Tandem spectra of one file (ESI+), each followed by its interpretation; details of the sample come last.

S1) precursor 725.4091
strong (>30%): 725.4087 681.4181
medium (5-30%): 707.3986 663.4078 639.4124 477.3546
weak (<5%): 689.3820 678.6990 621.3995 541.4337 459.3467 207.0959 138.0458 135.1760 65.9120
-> Ion formula probably C36H62NaO13+. (p = 0.90). Eluted at 6.4 min.
Assigned peaks: m/z 477.3546 C27H50NaO5+; m/z 663.4078 C35H60NaO10+ loss of CH2O3; m/z 681.4181 C35H62NaO11+ loss of CO2; m/z 707.3986 C36H60NaO12+ loss of H2O; m/z 725.4087 C36H62NaO13+ precursor

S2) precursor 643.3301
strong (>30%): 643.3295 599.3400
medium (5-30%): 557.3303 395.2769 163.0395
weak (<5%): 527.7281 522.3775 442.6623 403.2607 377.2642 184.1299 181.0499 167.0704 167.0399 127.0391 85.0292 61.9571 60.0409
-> Ion formula probably C30H52NaO13+. (p = 0.68). Eluted at 6.1 min.
Assigned peaks: m/z 163.0395 C9H7O3+; m/z 167.0704 C9H11O3+; m/z 181.0499 C9H9O4+; m/z 395.2769 C21H40NaO5+; m/z 557.3303 C27H50NaO10+ loss of C3H2O3; m/z 599.3400 C29H52NaO11+ loss of CO2; m/z 643.3295 C30H52NaO13+ precursor

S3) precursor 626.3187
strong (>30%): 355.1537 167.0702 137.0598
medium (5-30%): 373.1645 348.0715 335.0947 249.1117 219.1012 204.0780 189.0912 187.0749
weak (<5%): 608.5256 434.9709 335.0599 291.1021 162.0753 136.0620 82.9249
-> Likely formula C31H44O12 ([M+NH4]+, ion C31H48NO12+). Likely class: Lignan glycosides. (p = 0.88). Eluted at 6.5 min.
Assigned peaks: m/z 137.0598 C8H9O2+; m/z 167.0702 C9H11O3+; m/z 189.0912 C12H13O2+; m/z 291.1021 C19H15O3+; m/z 373.1645 C21H25O6+

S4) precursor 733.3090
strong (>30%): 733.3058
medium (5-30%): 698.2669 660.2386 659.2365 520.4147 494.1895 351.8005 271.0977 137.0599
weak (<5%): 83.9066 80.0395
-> Ion formula probably C40H46NO12+. What was isolated is the M+1 isotope of that ion. Eluted at 7.1 min.

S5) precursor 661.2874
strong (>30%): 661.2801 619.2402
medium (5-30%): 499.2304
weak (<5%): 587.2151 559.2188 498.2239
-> Losses from the precursor: C3H6 to 619.2402. Ranked ion formulas (unconfirmed): C29H50NaO13S+ (score 0.24, explains 95%). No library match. Eluted at 6.4 min.

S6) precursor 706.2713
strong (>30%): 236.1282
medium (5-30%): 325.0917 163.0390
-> Ion formula probably C34H44NO15+. (p = 0.61). Eluted at 6.1 min.
Assigned peaks: m/z 163.0390 C9H7O3+; m/z 236.1282 C13H18NO3+; m/z 325.0917 C15H17O8+

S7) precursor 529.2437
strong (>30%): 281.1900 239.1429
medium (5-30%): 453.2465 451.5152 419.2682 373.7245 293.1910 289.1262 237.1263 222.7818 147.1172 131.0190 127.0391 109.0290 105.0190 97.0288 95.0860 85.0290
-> Ion formula probably C29H37O9+. (p = 0.64). Eluted at 6.2 min.
Assigned peaks: m/z 85.0290 C4H5O2+; m/z 95.0860 C7H11+; m/z 97.0288 C5H5O2+; m/z 105.0190 C3H5O4+; m/z 109.0290 C6H5O2+; m/z 127.0391 C6H7O3+; m/z 147.1172 C11H15+; m/z 239.1429 C17H19O+; m/z 281.1900 C20H25O+; m/z 293.1910 C21H25O+

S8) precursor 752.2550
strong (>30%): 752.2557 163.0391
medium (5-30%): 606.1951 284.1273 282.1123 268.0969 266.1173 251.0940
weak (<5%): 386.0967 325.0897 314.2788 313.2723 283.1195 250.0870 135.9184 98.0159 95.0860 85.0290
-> Low-mass fragments fit 95.0860 C7H11+, 85.0290 C4H5O2+. No confident formula. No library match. Eluted at 7.4 min.

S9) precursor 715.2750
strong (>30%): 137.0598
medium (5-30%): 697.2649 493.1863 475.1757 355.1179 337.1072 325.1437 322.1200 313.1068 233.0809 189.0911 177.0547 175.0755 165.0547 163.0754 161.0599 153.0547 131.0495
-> Likely formula C40H42O12 ([M+H]+, ion C40H43O12+). Likely class: Furanoid lignans. (p = 0.88). Eluted at 6.1 min.
Assigned peaks: m/z 131.0495 C9H7O+; m/z 137.0598 C8H9O2+; m/z 153.0547 C8H9O3+; m/z 161.0599 C10H9O2+; m/z 163.0754 C10H11O2+; m/z 165.0547 C9H9O3+; m/z 175.0755 C11H11O2+; m/z 177.0547 C10H9O3+; m/z 189.0911 C12H13O2+; m/z 233.0809 C13H13O4+; m/z 313.1068 C18H17O5+; m/z 322.1200 C20H18O4+•; m/z 325.1437 C20H21O4+; m/z 337.1072 C20H17O5+; m/z 355.1179 C20H19O6+; m/z 475.1757 C28H27O7+; m/z 493.1863 C28H29O8+; m/z 697.2649 C40H41O11+ loss of H2O

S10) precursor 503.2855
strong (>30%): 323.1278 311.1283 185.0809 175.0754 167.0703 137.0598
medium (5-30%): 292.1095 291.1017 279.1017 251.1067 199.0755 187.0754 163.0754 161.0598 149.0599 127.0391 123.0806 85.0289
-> Low-mass fragments fit 127.0391 C6H7O3+, 123.0806 C8H11O+, 85.0289 C4H5O2+. No confident formula. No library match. Eluted at 6.7 min.

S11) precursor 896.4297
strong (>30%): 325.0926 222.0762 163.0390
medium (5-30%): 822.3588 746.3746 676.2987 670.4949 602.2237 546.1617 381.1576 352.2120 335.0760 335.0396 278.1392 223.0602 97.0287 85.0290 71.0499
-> Low-mass fragments fit 97.0287 C5H5O2+, 85.0290 C4H5O2+, 71.0499 C4H7O+. No confident formula. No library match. Eluted at 6.8 min.

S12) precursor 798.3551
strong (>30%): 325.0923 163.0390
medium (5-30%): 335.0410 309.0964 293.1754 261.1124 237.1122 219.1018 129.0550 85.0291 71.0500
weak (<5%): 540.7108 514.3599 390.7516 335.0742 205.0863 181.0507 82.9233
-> Likely formula C38H52O17 ([M+NH4]+, ion C38H56NO17+). (p = 0.71). Eluted at 6.6 min.
Assigned peaks: m/z 71.0500 C4H7O+; m/z 85.0291 C4H5O2+; m/z 129.0550 C6H9O3+; m/z 163.0390 C9H7O3+; m/z 181.0507 C9H9O4+; m/z 205.0863 C12H13O3+; m/z 219.1018 C13H15O3+; m/z 237.1122 C13H17O4+; m/z 261.1124 C15H17O4+; m/z 293.1754 C17H25O4+; m/z 325.0923 C15H17O8+; m/z 335.0410 C15H11O9+

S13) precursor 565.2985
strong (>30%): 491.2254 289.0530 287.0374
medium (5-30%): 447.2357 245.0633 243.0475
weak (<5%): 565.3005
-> Ion formula probably C28H46NaO10+. (p = 0.51). Eluted at 7.7 min.
Assigned peaks: m/z 243.0475 C8H12NaO7+; m/z 245.0633 C8H14NaO7+; m/z 287.0374 C9H12NaO9+; m/z 289.0530 C9H14NaO9+; m/z 447.2357 C23H36NaO7+; m/z 491.2254 C24H36NaO9+ loss of C4H10O; m/z 565.3005 C28H46NaO10+ precursor

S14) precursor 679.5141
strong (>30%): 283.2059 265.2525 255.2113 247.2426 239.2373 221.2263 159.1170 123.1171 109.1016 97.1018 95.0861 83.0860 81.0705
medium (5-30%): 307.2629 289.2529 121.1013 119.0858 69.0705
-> Ranked ion formulas (unconfirmed): C40H71O8+ (score 0.85, explains 100%). Top candidate: [M+H]+ of C40H70O8. If C40H71O8+: main product ions: 307.2629 C20H35O2+, 289.2529 C20H33O+, 283.2059 C20H27O+, 265.2525 C18H33O+, 255.2113 C19H27+, 247.2426 C18H31+, 239.2373 C16H31O+, 221.2263 C16H29+, 159.1170 C12H15+, 123.1171 C9H15+, 121.1013 C9H13+, 119.0858 C9H11+, 109.1016 C8H13+, 97.1018 C7H13+, 95.0861 C7H11+, 83.0860 C6H11+, 81.0705 C6H9+, 69.0705 C5H9+. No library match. Eluted at 8.0 min.

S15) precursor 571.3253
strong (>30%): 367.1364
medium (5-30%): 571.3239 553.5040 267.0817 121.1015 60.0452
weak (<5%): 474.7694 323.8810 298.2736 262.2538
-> Low-mass fragments fit 121.1015 C9H13+, 60.0452 C2H6NO+. No confident formula. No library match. Eluted at 8.5 min.

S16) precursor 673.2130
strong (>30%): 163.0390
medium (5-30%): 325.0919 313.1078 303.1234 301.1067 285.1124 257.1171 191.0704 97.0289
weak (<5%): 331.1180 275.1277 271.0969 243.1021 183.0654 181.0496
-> Ion formula probably C33H37O15+. (p = 0.81). Eluted at 6.5 min.
Assigned peaks: m/z 97.0289 C5H5O2+; m/z 163.0390 C9H7O3+; m/z 181.0496 C9H9O4+; m/z 183.0654 C9H11O4+; m/z 191.0704 C11H11O3+; m/z 243.1021 C15H15O3+; m/z 257.1171 C16H17O3+; m/z 275.1277 C16H19O4+; m/z 285.1124 C17H17O4+; m/z 303.1234 C17H19O5+; m/z 313.1078 C18H17O5+; m/z 325.0919 C15H17O8+

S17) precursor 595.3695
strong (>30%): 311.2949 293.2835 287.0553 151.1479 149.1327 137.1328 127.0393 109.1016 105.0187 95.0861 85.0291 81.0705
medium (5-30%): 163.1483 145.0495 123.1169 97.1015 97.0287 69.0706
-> Likely formula C29H54O12 ([M+H]+, ion C29H55O12+). Another ion of the same compound would help confirm this. (p = 0.71). Eluted at 5.9 min.
Assigned peaks: m/z 69.0706 C5H9+; m/z 81.0705 C6H9+; m/z 85.0291 C4H5O2+; m/z 95.0861 C7H11+; m/z 97.0287 C5H5O2+; m/z 97.1015 C7H13+; m/z 105.0187 C3H5O4+; m/z 109.1016 C8H13+; m/z 123.1169 C9H15+; m/z 127.0393 C6H7O3+; m/z 137.1328 C10H17+; m/z 145.0495 C6H9O4+; m/z 149.1327 C11H17+; m/z 151.1479 C11H19+; m/z 163.1483 C12H19+; m/z 311.2949 C20H39O2+

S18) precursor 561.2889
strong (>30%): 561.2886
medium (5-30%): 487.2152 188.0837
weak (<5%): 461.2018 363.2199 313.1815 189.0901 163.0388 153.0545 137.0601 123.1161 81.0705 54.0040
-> Low-mass fragments fit 81.0705 C6H9+. Ranked ion formulas (unconfirmed): C31H45O7S+ (score 0.32, explains 85%). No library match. Eluted at 6.0 min.

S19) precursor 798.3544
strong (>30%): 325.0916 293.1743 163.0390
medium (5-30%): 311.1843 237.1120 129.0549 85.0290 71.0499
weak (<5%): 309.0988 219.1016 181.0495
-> Likely formula C38H52O17 ([M+NH4]+, ion C38H56NO17+). (p = 0.72). Eluted at 7.3 min.
Assigned peaks: m/z 71.0499 C4H7O+; m/z 85.0290 C4H5O2+; m/z 129.0549 C6H9O3+; m/z 163.0390 C9H7O3+; m/z 219.1016 C13H15O3+; m/z 237.1120 C13H17O4+; m/z 309.0988 C15H17O7+; m/z 325.0916 C15H17O8+

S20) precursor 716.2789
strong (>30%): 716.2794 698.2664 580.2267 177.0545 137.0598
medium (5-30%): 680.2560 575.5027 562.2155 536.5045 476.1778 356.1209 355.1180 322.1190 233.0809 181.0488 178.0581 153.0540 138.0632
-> Likely formula C40H42O12 ([M+H]+, ion C40H43O12+). Likely class: Furanoid lignans. What was isolated is the M+1 isotope of that ion. (p = 0.83). Eluted at 7.3 min.

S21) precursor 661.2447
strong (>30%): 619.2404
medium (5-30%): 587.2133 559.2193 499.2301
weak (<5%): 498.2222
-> Ranked ion formulas (unconfirmed): C31H42NaO14+ (score 0.24, explains 95%). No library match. Eluted at 6.4 min.

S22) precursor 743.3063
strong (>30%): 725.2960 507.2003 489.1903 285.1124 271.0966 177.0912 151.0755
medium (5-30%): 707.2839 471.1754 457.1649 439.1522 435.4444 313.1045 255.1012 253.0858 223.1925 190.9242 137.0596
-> [M+H]+ of C42H46O12; a weak lead is diarctigenin, COc1ccc(CC2COC(=O)C2Cc2cc(OC)c(O)c(-c3cc(CC4C(=O)OCC4Cc4ccc(OC)c(OC)c4)cc(OC)c3O)c2)cc1OC or something close to it. Likely class: Furanoid lignans. (p = 0.52). Eluted at 7.5 min.
Chance of each structure for C42H46O12 [M+H]+: diarctigenin, COc1ccc(CC2COC(=O)C2Cc2cc(OC)c(O)c(-c3cc(CC4C(=O)OCC4Cc4ccc(OC)c(OC)c4)cc(OC)c3O)c2)cc1OC 0.43; not listed 0.57
Assigned peaks: m/z 137.0596 C8H9O2+; m/z 151.0755 C9H11O2+; m/z 177.0912 C11H13O2+; m/z 253.0858 C16H13O3+; m/z 271.0966 C16H15O4+; m/z 285.1124 C17H17O4+; m/z 457.1649 C28H25O6+; m/z 489.1903 C29H29O7+; m/z 725.2960 C42H45O11+ loss of H2O

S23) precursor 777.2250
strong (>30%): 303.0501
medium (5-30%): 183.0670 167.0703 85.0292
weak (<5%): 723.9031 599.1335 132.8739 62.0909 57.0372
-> Likely formula C36H40O19 ([M+H]+, ion C36H41O19+). Likely class: Flavonoids. (p = 0.82). Eluted at 6.5 min.
Chance of each structure for C36H40O19 [M+H]+: COc1cc(COC2C(OCC3OC(Oc4c(-c5ccc(O)c(O)c5)oc5cc(O)cc(O)c5c4=O)C(O)C(O)C3O)OC(C)C(O)C2O)cc(OC)c1O 0.46; not listed 0.54
Assigned peaks: m/z 85.0292 C4H5O2+; m/z 167.0703 C9H11O3+; m/z 303.0501 C15H11O7+

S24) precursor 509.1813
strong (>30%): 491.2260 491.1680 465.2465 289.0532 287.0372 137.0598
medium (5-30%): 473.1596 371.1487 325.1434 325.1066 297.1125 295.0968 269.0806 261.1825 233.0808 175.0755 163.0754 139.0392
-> Low-mass fragments fit 139.0392 C7H7O3+. No confident formula. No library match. Eluted at 6.3 min.

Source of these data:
Species: Forsythia
Mass spectrometer: Orbitrap Fusion
Setting: botanical garden, adult live plants
Material: leaf
Study: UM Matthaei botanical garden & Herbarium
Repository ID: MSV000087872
